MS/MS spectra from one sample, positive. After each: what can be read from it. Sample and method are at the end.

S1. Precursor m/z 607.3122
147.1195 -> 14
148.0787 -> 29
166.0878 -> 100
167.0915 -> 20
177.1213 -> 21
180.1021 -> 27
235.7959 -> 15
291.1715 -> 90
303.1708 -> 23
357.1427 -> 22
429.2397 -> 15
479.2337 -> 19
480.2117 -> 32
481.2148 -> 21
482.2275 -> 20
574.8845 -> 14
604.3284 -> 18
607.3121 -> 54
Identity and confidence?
Ion formula probably C33H43N4O7+. Likely class: Tetrapyrroles and derivatives. This scan alone may not settle the call. RT 4.2 min.
Fragment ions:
  180.1021: C10H14NO2+
  291.1715: C16H23N2O3+
  303.1708: C17H23N2O3+
  357.1427: C19H21N2O5+
  479.2337: C31H31N2O3+
  480.2117: C26H30N3O6+
  482.2275: C26H32N3O6+
  607.3121: precursor

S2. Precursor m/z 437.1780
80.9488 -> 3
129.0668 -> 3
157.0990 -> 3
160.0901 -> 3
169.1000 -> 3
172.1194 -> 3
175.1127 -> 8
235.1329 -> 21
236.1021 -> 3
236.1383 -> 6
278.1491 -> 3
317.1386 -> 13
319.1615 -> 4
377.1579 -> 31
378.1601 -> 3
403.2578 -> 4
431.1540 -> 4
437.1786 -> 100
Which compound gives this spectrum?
Ion formula probably C20H30NaO9+. RT 4.2 min.
Fragment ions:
  169.1000: C13H13+
  235.1329: C14H19O3+
  317.1386: C18H21O5+
  437.1786: precursor

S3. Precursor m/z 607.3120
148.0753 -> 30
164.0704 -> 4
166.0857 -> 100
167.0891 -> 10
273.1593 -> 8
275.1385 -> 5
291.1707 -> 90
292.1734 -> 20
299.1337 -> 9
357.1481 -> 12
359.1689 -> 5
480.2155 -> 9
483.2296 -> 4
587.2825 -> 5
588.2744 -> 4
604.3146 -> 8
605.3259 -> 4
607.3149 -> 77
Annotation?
Likely formula C33H42N4O7 ([M+H]+, ion C33H43N4O7+). RT 4.2 min.
Fragment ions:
  148.0753: C9H10NO+
  166.0857: C9H12NO2+
  273.1593: C16H21N2O2+
  275.1385: C15H19N2O3+
  291.1707: C16H23N2O3+
  299.1337: C12H19N4O5+
  357.1481: C24H21O3+
  359.1689: C18H23N4O4+
  480.2155: C31H30NO4+
  483.2296: C30H31N2O4+
  607.3149: precursor

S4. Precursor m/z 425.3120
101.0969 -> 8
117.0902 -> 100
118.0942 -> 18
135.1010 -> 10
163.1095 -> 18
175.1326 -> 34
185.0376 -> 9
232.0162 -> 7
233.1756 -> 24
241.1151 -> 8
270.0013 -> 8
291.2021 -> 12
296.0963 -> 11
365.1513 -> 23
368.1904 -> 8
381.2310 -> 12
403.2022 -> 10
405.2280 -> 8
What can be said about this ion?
[M+H]+ of C21H44O8; best candidate, uncertain: PPG (7), CC(O)COC(C)COC(C)COC(C)COC(C)COC(C)COC(C)CO. RT 4.0 min.
Chance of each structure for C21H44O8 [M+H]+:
  PPG (7), CC(O)COC(C)COC(C)COC(C)COC(C)COC(C)COC(C)CO, p=0.53
  CC(O)COCC(C)OCC(C)OCC(C)OCC(C)OCC(C)OCC(C)O, p=0.10
  other, p=0.37
Fragment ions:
  101.0969: C6H13O+
  117.0902: C6H13O2+
  135.1010: C6H15O3+
  175.1326: C9H19O3+
  233.1756: C12H25O4+

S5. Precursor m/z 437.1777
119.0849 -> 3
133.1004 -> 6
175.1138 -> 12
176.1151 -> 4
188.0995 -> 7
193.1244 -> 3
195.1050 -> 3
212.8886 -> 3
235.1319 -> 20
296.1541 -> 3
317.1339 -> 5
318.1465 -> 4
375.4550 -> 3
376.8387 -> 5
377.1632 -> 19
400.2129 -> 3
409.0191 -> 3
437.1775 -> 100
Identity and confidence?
Ion formula C20H30NaO9+; adduct and structure open. This scan alone may not settle the call. RT 4.2 min.

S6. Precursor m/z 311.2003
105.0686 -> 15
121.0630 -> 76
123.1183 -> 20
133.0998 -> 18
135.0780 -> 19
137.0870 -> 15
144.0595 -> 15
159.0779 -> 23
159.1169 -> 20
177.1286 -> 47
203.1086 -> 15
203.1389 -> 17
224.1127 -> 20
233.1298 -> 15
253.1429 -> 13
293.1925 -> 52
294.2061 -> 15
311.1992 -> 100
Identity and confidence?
Ion formula C21H27O2+; adduct and structure open. This scan alone may not settle the call. Much of the strong signal is not assigned to this ion. RT 4.1 min.

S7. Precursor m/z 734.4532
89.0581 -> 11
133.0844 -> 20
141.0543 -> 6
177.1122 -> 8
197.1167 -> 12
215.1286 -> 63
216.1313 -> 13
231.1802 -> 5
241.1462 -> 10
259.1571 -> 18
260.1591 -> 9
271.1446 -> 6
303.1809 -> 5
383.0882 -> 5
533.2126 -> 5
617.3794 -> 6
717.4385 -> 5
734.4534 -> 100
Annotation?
Ion formula C33H68NO16+; adduct and structure open. This scan alone may not settle the call. RT 4.0 min.
Fragment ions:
  141.0543: C7H9O3+
  177.1122: C8H17O4+
  197.1167: C11H17O3+
  215.1286: C11H19O4+
  241.1462: C16H19NO+•
  259.1571: C16H21NO2+•
  303.1809: C15H27O6+
  734.4534: precursor

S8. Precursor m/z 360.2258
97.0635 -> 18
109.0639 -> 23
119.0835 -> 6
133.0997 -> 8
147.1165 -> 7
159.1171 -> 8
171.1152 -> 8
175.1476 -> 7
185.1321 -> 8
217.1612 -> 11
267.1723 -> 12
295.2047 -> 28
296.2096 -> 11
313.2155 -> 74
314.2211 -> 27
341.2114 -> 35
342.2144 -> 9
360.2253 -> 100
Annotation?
Fragments with one fitting formula: 159.1171 C12H15+, 147.1165 C11H15+. RT 4.3 min.

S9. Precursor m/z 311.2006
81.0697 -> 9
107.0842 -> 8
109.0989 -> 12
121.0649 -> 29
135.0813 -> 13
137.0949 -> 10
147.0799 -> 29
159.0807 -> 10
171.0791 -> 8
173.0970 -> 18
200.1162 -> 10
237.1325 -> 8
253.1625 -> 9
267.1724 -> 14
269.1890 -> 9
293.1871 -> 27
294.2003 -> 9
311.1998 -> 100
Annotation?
Ion formula C21H27O2+; adduct and structure open. This scan alone may not settle the call. RT 4.1 min.
Chance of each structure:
  CC(=O)C1=CCC2C3CCC4=CC(=O)C=CC4(C)C3CCC12C as [M+H]+, p=0.16
  CC(=O)C1CCC2(O)C3CCC4=CC(=O)C=CC4(C)C3CCC12C as [M+H-H2O]+, p=0.03
  other, p=0.81
Fragment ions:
  81.0697: C6H9+
  121.0649: C8H9O+
  137.0949: C9H13O+
  147.0799: C10H11O+
  159.0807: C11H11O+
  171.0791: C12H11O+
  267.1724: C19H23O+ (loss of C2H4O)
  269.1890: C19H25O+ (loss of C2H2O)
  311.1998: precursor

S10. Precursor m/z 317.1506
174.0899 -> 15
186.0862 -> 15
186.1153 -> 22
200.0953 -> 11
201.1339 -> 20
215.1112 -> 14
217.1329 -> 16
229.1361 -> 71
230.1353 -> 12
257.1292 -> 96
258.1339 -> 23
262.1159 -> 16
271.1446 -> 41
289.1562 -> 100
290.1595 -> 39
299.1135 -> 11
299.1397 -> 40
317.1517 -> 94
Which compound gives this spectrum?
Losses from the precursor: H2O to 299.1397, CO to 289.1562, CH2O2 to 271.1446, C2H4O2 to 257.1292. RT 4.0 min.

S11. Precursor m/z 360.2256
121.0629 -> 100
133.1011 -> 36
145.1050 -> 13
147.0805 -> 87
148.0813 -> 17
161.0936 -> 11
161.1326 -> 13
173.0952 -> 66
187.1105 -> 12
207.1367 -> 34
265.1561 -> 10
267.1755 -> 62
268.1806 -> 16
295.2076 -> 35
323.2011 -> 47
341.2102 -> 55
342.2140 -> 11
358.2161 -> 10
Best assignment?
Fragments with one fitting formula: 161.1326 C12H17+, 133.1011 C10H13+. RT 4.2 min.

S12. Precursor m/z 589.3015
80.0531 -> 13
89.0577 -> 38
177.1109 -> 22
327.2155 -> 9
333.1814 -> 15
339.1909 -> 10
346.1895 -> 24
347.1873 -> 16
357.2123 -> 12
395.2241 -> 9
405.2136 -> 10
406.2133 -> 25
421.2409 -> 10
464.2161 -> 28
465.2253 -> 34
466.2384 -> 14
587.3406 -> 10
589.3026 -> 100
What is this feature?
Likely formula C33H40N4O6 ([M+H]+, ion C33H41N4O6+). This scan alone may not settle the call. RT 4.1 min.
Fragment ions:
  333.1814: C18H25N2O4+
  339.1909: C17H27N2O5+
  346.1895: C22H24N3O+
  357.2123: C16H29N4O5+
  405.2136: C20H29N4O5+
  421.2409: C21H33N4O5+
  464.2161: C26H30N3O5+
  465.2253: C28H33O6+
  466.2384: C31H32NO3+
  589.3026: precursor

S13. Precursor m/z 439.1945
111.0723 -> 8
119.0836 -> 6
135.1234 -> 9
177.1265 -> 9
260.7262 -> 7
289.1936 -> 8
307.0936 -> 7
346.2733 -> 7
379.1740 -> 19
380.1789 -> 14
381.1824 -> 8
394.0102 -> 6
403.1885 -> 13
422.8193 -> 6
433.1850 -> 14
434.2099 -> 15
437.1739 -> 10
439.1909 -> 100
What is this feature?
Ion formula C20H32NaO9+; adduct and structure open. This scan alone may not settle the call. RT 4.3 min.

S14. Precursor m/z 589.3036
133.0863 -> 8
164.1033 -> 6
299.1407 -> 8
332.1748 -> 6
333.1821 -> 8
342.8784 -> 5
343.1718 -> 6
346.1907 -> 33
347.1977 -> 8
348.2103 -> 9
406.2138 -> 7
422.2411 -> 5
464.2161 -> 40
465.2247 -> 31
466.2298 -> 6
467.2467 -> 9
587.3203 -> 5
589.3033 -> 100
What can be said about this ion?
Ion formula probably C33H41N4O6+. RT 4.2 min.
Chance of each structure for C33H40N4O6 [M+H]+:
  C=CC1=C(C)C(CC2=NC(=Cc3[nH]c(CC4NC(=O)C(C)=C4CC)c(C)c3CCC(=O)O)C(CCC(=O)O)=C2C)NC1=O, p=0.43
  other, p=0.57
Fragment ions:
  164.1033: C5H14N3O3+
  332.1748: C21H22N3O+
  343.1718: C15H25N3O6+•
  346.1907: C22H24N3O+
  348.2103: C15H30N3O6+
  422.2411: C25H32N3O3+
  464.2161: C26H30N3O5+
  465.2247: C28H33O6+
  467.2467: C31H33NO3+•
  589.3033: precursor

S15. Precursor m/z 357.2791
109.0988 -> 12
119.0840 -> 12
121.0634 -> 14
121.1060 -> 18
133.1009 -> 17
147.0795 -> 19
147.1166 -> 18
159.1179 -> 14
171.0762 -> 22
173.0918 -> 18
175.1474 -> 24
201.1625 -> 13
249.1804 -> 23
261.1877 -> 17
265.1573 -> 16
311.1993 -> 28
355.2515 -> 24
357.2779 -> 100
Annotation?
Ion formula probably C24H37O2+. RT 4.2 min.

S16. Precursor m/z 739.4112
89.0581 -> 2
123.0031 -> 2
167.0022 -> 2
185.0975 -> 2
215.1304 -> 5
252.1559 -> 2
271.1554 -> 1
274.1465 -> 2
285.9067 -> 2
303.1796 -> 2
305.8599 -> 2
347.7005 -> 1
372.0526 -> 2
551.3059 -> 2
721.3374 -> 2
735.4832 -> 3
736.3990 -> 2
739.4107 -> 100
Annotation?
Ion formula C33H64NaO16+; adduct and structure open. Another ion of the same compound would help confirm this. RT 4.0 min.

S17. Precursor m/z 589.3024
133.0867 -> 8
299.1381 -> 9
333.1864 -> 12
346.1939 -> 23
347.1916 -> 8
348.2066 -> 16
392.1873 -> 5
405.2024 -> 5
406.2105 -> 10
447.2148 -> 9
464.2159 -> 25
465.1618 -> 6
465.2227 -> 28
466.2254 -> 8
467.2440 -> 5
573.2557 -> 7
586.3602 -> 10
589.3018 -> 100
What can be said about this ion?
Likely formula C33H40N4O6 ([M+H]+, ion C33H41N4O6+). Likely class: Tetrapyrroles and derivatives. This scan alone may not settle the call. RT 4.2 min.
Chance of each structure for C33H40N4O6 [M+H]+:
  C=CC1=C(C)C(CC2=NC(=Cc3[nH]c(CC4NC(=O)C(C)=C4CC)c(C)c3CCC(=O)O)C(CCC(=O)O)=C2C)NC1=O, p=0.27
  CCC1=C(C)C(C=c2[nH]c(=Cc3[nH]c(CC4NC(=O)C(C)=C4CC)c(C)c3CCC(=O)O)c(CCC(=O)O)c2C)=NC1=O, p=0.04
  CCC1=C(C)C(=O)N=C1C=c1[nH]c(=Cc2[nH]c(CC3NC(=O)C(CC)=C3C)c(C)c2CCC(=O)O)c(CCC(=O)O)c1C, p=0.03
  other, p=0.66
Fragment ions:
  299.1381: C17H19N2O3+
  346.1939: C24H26O2+•
  347.1916: C14H27N4O6+
  348.2066: C22H26N3O+
  405.2024: C21H29N2O6+
  406.2105: C24H28N3O3+
  447.2148: C28H31O5+
  464.2159: C26H30N3O5+
  465.2227: C26H31N3O5+•
  589.3018: precursor

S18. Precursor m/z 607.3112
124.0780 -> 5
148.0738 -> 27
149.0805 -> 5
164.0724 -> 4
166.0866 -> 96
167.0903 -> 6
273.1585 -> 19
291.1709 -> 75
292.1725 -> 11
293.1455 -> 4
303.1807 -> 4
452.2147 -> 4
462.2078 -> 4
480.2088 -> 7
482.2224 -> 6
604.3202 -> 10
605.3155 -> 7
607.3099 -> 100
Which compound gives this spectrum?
Likely formula C33H42N4O7 ([M+H]+, ion C33H43N4O7+). RT 4.2 min.
Fragment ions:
  148.0738: C7H8N4+•
  149.0805: C6H13O4+
  166.0866: C9H12NO2+
  273.1585: C16H21N2O2+
  291.1709: C16H23N2O3+
  480.2088: C26H30N3O6+
  607.3099: precursor

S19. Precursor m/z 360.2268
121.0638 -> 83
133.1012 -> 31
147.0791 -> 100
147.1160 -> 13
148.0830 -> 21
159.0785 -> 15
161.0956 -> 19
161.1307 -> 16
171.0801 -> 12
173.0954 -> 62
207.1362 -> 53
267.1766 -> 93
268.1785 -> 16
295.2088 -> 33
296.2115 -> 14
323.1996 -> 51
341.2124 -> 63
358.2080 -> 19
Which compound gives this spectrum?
Fragments with one fitting formula: 147.1160 C11H15+, 133.1012 C10H13+. RT 4.2 min.

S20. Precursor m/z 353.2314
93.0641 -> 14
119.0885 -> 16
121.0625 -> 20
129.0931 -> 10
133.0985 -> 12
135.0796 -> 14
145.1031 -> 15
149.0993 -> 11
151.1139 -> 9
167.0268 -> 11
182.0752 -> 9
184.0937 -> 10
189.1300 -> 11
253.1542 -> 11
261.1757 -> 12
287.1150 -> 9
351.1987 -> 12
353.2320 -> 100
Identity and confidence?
Ion formula probably C20H33O5+. Much of the strong signal is not assigned to this ion. RT 4.1 min.

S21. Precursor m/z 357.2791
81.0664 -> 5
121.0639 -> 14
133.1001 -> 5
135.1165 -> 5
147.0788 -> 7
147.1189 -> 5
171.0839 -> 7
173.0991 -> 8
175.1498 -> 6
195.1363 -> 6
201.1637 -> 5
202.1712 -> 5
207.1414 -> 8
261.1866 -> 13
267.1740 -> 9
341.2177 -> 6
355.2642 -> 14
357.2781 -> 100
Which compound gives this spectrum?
Ion formula probably C24H37O2+. RT 4.1 min.

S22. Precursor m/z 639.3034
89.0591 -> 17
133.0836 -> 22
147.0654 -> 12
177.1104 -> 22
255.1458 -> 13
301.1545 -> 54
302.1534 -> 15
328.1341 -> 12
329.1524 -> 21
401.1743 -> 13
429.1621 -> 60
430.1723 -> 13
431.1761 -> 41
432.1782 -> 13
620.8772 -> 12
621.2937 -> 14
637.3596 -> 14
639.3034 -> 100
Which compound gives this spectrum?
Losses from the precursor: H2O to 621.2937. Fragments with one fitting formula: 89.0591 C4H9O2+. Often a marker: 89.0591 (polyethylene glycol unit); isomers are possible. RT 4.0 min.

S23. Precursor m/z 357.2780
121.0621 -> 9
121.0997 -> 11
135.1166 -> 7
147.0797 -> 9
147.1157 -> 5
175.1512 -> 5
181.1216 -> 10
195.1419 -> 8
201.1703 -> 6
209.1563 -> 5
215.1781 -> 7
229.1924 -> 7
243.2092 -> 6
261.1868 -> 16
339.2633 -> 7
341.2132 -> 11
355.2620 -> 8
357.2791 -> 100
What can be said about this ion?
Ion formula C24H37O2+; adduct and structure open. RT 4.0 min.

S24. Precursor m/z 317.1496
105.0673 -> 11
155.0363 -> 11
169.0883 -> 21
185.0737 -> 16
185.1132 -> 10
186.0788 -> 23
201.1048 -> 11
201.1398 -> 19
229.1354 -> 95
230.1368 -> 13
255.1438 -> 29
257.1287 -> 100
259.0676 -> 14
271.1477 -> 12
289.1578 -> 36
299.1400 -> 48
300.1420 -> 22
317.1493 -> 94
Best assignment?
Likely formula C17H20N2O4 ([M+H]+, ion C17H21N2O4+). RT 4.0 min.

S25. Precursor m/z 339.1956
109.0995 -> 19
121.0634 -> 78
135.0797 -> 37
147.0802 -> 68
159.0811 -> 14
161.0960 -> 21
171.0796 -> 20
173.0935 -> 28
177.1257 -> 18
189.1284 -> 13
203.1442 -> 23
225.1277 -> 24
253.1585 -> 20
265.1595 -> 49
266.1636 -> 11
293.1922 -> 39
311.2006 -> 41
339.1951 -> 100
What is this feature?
Ion formula C22H27O3+; adduct and structure open. RT 4.1 min.
Fragment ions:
  135.0797: C9H11O+
  147.0802: C10H11O+
  159.0811: C11H11O+
  161.0960: C11H13O+
  171.0796: C12H11O+
  225.1277: C16H17O+
  253.1585: C18H21O+ (loss of C4H6O2)
  265.1595: C19H21O+ (loss of C3H6O2)
  311.2006: C21H27O2+ (loss of CO)
  339.1951: precursor

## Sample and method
Organism: Homo sapiens
Instrument: maXis
Study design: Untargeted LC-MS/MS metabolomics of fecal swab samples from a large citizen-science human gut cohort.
Run details: material: feces; clinical group: unhealthy (not otherwise specified); extract: 90% ethanol, resuspended in 50% methanol
Study: AmericanGut3K dataset
Tags: Fecal
Accession: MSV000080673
